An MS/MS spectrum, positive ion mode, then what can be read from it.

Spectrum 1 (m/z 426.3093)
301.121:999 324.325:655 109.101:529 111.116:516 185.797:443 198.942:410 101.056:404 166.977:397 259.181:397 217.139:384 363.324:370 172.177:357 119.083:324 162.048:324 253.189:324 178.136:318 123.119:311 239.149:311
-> By mass alone: 111.116 C8H15+, 109.101 C8H13+. It comes off at 462 s.

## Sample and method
Species: Pseudomonas aeruginosa
Mass spectrometer: maXis
Preparation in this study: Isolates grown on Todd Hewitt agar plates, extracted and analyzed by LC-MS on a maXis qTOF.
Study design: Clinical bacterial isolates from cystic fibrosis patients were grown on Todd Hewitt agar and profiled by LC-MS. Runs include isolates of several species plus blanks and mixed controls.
This injection: material: clinical isolate from cystic fibrosis patient; medium: Todd Hewitt agar
Data set: CF Strains Todd Hewitt Agar
MassIVE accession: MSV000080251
